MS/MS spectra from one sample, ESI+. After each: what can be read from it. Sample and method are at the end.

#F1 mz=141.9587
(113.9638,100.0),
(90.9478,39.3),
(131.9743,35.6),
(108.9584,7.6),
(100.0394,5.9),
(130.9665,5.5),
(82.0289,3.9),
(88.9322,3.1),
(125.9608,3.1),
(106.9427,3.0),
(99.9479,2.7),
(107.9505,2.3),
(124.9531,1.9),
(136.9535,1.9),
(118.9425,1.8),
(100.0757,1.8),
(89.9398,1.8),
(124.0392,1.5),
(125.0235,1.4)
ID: Reads as inorganic or metal-containing ion. Eluted at 88 s.

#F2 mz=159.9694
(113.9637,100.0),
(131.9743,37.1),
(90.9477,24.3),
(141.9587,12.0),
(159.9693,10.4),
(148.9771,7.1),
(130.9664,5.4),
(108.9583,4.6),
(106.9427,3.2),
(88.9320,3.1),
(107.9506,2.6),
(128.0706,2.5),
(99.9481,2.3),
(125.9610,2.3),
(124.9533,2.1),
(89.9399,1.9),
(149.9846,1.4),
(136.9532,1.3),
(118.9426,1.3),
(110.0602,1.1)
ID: Reads as inorganic or metal-containing ion. Eluted at 89 s.

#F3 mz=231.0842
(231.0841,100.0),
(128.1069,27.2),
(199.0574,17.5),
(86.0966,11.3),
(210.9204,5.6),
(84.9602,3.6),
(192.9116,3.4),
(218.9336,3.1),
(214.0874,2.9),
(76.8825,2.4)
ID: Losses from the precursor: CH4O to 199.0574. Eluted at 89 s.

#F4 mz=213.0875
(195.0764,100.0) (C9H11N2O3+),
(125.0710,54.0) (C6H9N2O+),
(153.0659,15.2) (C7H9N2O2+),
(213.0877,8.1) (C9H13N2O4+ precursor),
(171.0764,1.3)
ID: Tentatively O=C(O)CC1NC(=O)C2CCCN2C1=O or a related isomer (C9H12N2O4, [M+H]+). Class: Carboxylic acids and derivatives. Eluted at 90 s.
Chance of each structure for C9H12N2O4 [M+H]+: O=C(O)CC1NC(=O)C2CCCN2C1=O: 0.57; other: 0.43

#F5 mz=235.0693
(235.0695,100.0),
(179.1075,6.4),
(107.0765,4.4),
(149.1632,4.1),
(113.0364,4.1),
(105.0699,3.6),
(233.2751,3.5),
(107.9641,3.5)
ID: The ion is C9H12N2NaO4+. This ion alone may not settle the call. Eluted at 90 s.

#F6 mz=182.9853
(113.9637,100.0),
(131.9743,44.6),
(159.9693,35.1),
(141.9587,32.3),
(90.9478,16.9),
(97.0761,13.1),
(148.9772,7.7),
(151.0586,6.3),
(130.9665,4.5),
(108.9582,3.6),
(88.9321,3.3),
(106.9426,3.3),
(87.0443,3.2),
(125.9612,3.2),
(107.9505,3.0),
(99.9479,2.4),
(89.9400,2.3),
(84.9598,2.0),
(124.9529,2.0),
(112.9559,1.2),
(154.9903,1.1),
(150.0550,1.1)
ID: Reads as inorganic or metal-containing ion. Eluted at 90 s.

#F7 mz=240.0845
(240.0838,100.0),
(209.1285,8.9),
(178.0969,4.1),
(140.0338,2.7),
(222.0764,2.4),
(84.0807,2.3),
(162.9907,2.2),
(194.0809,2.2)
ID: Tentative composition C9H15NNaO5+. May be an in-source fragment. Eluted at 92 s.

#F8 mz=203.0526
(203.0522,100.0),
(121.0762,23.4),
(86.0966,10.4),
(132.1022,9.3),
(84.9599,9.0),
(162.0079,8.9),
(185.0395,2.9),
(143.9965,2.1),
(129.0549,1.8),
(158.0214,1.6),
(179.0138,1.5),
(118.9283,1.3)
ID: No annotation. Eluted at 94 s.

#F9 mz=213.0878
(195.0764,100.0) (C9H11N2O3+),
(125.0710,50.9) (C6H9N2O+),
(153.0659,15.9) (C7H9N2O2+),
(213.0882,8.8) (C9H13N2O4+ precursor),
(181.0472,1.7),
(171.0764,1.3),
(88.0756,1.0)
ID: Tentatively O=C(O)CC1NC(=O)C2CCCN2C1=O or a related isomer (C9H12N2O4, [M+H]+). Class: Carboxylic acids and derivatives. Eluted at 95 s.
Chance of each structure for C9H12N2O4 [M+H]+: O=C(O)CC1NC(=O)C2CCCN2C1=O: 0.57; other: 0.43

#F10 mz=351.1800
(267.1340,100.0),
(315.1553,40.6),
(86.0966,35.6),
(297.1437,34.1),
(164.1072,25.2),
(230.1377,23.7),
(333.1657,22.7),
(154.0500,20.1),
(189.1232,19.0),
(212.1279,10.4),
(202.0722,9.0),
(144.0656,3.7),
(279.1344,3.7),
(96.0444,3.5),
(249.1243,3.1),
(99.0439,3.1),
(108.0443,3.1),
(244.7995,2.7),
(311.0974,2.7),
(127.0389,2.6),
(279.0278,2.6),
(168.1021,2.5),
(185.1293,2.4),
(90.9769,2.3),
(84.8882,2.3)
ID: Fragments with one fitting formula: 164.1072 C10H14NO+, 86.0966 C5H12N+. Eluted at 95 s.

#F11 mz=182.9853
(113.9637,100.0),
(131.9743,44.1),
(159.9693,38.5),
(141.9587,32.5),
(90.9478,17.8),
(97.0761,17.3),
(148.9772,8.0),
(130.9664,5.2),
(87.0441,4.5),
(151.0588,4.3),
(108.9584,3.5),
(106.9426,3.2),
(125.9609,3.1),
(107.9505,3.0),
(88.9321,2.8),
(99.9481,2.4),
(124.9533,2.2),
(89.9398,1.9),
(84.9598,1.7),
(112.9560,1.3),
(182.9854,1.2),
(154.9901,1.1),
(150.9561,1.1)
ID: Reads as inorganic or metal-containing ion. Eluted at 96 s.

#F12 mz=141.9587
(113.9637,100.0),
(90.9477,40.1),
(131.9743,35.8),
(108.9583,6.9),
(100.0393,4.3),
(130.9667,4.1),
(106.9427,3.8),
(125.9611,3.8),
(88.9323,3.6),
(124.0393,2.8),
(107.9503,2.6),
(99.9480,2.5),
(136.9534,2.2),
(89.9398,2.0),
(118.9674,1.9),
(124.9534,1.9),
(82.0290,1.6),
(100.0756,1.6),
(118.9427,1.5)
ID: Reads as inorganic or metal-containing ion. Eluted at 97 s.

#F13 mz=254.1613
(254.1612,100.0) (C11H20N5O2+ precursor),
(195.1128,77.3) (C10H15N2O2+),
(194.1288,27.7) (C10H16N3O+),
(167.1180,8.1) (C9H15N2O+),
(237.1348,6.3) (C11H17N4O2+),
(125.0708,3.0),
(166.1342,2.5),
(220.1092,2.0),
(98.0600,1.9),
(212.1390,1.2)
ID: Tentatively Verpacamide A, NC(N)=NCCCC1NC(=O)C2CCCN2C1=O or a related isomer (C11H19N5O2, [M+H]+). Class: Carboxylic acids and derivatives. Eluted at 98 s.
Chance of each structure for C11H19N5O2 [M+H]+: Verpacamide A, NC(N)=NCCCC1NC(=O)C2CCCN2C1=O: 0.60; other: 0.40

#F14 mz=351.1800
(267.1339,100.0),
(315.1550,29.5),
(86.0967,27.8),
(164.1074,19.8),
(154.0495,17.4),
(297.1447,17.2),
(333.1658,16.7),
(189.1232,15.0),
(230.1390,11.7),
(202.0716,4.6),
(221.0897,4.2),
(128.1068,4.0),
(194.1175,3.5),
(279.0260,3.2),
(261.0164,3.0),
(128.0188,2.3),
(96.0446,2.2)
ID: Fragments with one fitting formula: 164.1074 C10H14NO+, 86.0967 C5H12N+. Eluted at 101 s.

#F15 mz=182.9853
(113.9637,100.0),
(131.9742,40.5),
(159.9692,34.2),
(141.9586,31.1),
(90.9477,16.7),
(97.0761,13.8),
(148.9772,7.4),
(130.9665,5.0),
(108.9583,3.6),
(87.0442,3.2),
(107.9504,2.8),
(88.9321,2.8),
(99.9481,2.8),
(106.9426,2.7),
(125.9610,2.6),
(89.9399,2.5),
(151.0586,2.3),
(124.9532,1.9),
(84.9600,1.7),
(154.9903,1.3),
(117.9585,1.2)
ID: Reads as inorganic or metal-containing ion. Eluted at 101 s.

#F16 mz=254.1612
(254.1612,100.0) (C11H20N5O2+ precursor),
(195.1128,84.4) (C10H15N2O2+),
(194.1288,16.7) (C10H16N3O+),
(167.1180,7.5) (C9H15N2O+),
(237.1348,5.3) (C11H17N4O2+),
(125.0709,3.1),
(98.0599,1.9),
(220.1077,1.4),
(166.1339,1.2),
(212.1389,0.9)
ID: Tentatively Verpacamide A, NC(N)=NCCCC1NC(=O)C2CCCN2C1=O or a related isomer (C11H19N5O2, [M+H]+). Class: Carboxylic acids and derivatives. Eluted at 103 s.
Chance of each structure for C11H19N5O2 [M+H]+: Verpacamide A, NC(N)=NCCCC1NC(=O)C2CCCN2C1=O: 0.60; other: 0.40

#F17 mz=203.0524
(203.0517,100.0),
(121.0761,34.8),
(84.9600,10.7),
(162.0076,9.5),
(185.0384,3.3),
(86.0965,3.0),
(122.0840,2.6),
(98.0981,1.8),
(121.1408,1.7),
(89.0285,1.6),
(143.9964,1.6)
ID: No annotation. Eluted at 106 s.

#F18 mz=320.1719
(320.1718,100.0) (C15H22N5O3+ precursor),
(261.1235,85.2) (C14H17N2O3+),
(233.1286,23.9) (C13H17N2O2+),
(303.1470,12.8) (C15H19N4O3+),
(98.0602,9.0) (C5H8NO+),
(260.1383,4.3) (C14H18N3O2+),
(216.1013,2.9),
(155.0816,2.9),
(188.1067,2.2),
(202.1150,1.8),
(158.9300,1.7),
(170.0255,1.7),
(78.0001,1.5)
ID: Tentatively N=C(N)NCCCC1NC(=O)C(Cc2ccc(O)cc2)NC1=O or a related isomer (C15H21N5O3, [M+H]+). Eluted at 106 s.
Chance of each structure for C15H21N5O3 [M+H]+: N=C(N)NCCCC1NC(=O)C(Cc2ccc(O)cc2)NC1=O: 0.67; other: 0.33

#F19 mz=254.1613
(254.1612,100.0) (C11H20N5O2+ precursor),
(195.1128,86.8) (C10H15N2O2+),
(194.1288,14.3) (C10H16N3O+),
(167.1181,7.0) (C9H15N2O+),
(237.1348,6.0) (C11H17N4O2+),
(98.0600,2.2),
(125.0710,2.1),
(212.1393,1.9),
(220.1084,1.3),
(166.1338,1.2),
(236.0907,1.1)
ID: Tentatively Verpacamide A, NC(N)=NCCCC1NC(=O)C2CCCN2C1=O or a related isomer (C11H19N5O2, [M+H]+). Class: Carboxylic acids and derivatives. Eluted at 108 s.
Chance of each structure for C11H19N5O2 [M+H]+: Verpacamide A, NC(N)=NCCCC1NC(=O)C2CCCN2C1=O: 0.60; other: 0.40

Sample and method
Organism or sample type: Fusarium culmorum
Instrument: Q-Exactive
Study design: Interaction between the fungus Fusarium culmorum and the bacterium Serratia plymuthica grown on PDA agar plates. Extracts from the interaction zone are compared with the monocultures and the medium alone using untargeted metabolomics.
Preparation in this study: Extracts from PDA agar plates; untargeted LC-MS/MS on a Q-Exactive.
Medium: PDA agar
Treatment: monoculture
Dataset: Fusarium - Serratia Interaction
